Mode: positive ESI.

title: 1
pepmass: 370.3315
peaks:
  67.054: 5  # C5H7+
  79.054: 6  # C6H7+
  81.070: 6  # C6H9+
  82.065: 18  # C5H8N+
  95.085: 6  # C7H11+
  96.081: 6  # C6H10N+
  252.269: 11  # C17H34N+
  264.268: 100  # C18H34N+
  282.279: 8  # C18H36NO+
  352.321: 12  # C22H42NO2+
Call: Tentatively the lipid Cer 22:1;O2 (C22H43NO3, [M+H]+). (p = 0.64). RT 502 s.

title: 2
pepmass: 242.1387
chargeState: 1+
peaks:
  57.034: 51  # C3H5O+
  76.039: 43  # C2H6NO2+
  93.070: 57  # C7H9+
  121.101: 56  # C9H13+
  139.112: 76  # C9H15O+
  149.096: 43  # C10H13O+
  167.107: 65  # C10H15O2+
  196.133: 47  # C11H18NO2+
  224.164: 100
  242.138: 67  # C12H20NO4+ (precursor)
Call: The ion is C12H20NO4+. Likely class: Carboxylic acids and derivatives. (p = 0.99). RT 258 s.

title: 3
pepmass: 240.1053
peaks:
  69.070: 43  # C5H9+
  75.026: 58  # C3H7S+
  76.039: 56  # C2H6NO2+
  81.070: 54  # C6H9+
  95.086: 29  # C7H11+
  121.065: 100  # C8H9O+
  123.117: 88  # C9H15+
  137.133: 26  # C10H17+
  165.128: 25  # C11H17O+
  172.097: 30
Call: C12H18NO2S+; most likely C12H17NO2S as [M+H]+. No structure assigned. Likely class: Phenols. (p = 0.90). RT 271 s.

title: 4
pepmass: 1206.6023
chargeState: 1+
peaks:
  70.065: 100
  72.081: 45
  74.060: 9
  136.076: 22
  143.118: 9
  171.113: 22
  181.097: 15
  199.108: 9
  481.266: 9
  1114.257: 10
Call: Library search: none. Formula: undetermined. By mass alone: 171.113 C8H15N2O2+, 143.118 C7H15N2O+, 136.076 C8H10NO+, 74.060 C3H8NO+, 72.081 C4H10N+, 70.065 C4H8N+. Possible markers: 136.076 (tyrosine immonium), 70.065 (proline immonium). RT 216 s.

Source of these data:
Organism: Mus musculus
Instrument: Q Exactive
Preparation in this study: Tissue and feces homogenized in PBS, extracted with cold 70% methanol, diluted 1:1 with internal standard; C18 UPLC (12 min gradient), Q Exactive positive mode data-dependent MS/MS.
Extract: 70% methanol
Genotype: heterozygous Baat knockout
Material: feces
Project: BAAT knockout mouse metabolome
MassIVE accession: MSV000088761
